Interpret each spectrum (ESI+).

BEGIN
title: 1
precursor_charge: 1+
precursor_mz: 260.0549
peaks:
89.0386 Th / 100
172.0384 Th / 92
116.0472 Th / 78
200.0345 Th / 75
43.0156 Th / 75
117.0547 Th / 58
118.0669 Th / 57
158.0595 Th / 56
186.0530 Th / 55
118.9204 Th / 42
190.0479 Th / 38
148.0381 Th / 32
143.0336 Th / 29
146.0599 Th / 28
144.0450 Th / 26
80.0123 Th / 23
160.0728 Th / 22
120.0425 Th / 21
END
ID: Small ions: 117.0547 C5H9O3+, 89.0386 C7H5+, 80.0123 C4H2NO+. It comes off at 318 s.

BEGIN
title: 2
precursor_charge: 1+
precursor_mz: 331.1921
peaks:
119.0848 Th / 100 (C9H11+)
136.0385 Th / 93
81.0322 Th / 87 (C5H5O+)
108.0436 Th / 70
123.0799 Th / 69 (C8H11O+)
41.0371 Th / 68
95.0850 Th / 60 (C7H11+)
206.1063 Th / 50
183.1145 Th / 48 (C14H15+)
157.0997 Th / 48 (C12H13+)
135.0799 Th / 35 (C9H11O+)
108.0544 Th / 34
105.0674 Th / 33
67.0519 Th / 31
93.0704 Th / 30
197.1308 Th / 28 (C15H17+)
171.1166 Th / 27 (C13H15+)
213.1268 Th / 26 (C15H17O+)
END
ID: Ion C20H27O4+, likely [M+H]+ of C20H26O4; structure open. (p = 0.80). It comes off at 319 s.

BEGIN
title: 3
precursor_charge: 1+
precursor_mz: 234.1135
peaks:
178.0482 Th / 100 (C9H8NO3+ (C4H8 lost))
83.0114 Th / 36 (C4H3O2+)
82.0410 Th / 33
93.0337 Th / 26 (C6H5O+)
150.0554 Th / 19
68.0126 Th / 19 (C3H2NO+)
121.0273 Th / 18 (C7H5O2+)
176.0323 Th / 17 (C9H6NO3+ (C4H10 lost))
105.0549 Th / 16 (C4H9O3+)
65.0385 Th / 15 (C5H5+)
218.0844 Th / 14
92.0486 Th / 13 (C6H6N+)
123.0149 Th / 12
109.0298 Th / 12
43.0178 Th / 11 (C2H3O+)
179.0578 Th / 11
53.0375 Th / 10 (C4H5+)
192.0595 Th / 9
END
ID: Ion C13H16NO3+, likely [M+H]+ of C13H15NO3; structure open. (p = 0.84). It comes off at 318 s.

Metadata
Organism: Aspergillus parvulus
Acquired on: 6545 Q-TOF LC/MS
Study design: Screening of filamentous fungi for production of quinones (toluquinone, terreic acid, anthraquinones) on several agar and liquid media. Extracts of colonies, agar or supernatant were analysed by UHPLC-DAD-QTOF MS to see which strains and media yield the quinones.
Sample metadata: strain: IBT 22039; setting: agar plate screening; medium: malt extract autolysate agar (Oxoid)
Study: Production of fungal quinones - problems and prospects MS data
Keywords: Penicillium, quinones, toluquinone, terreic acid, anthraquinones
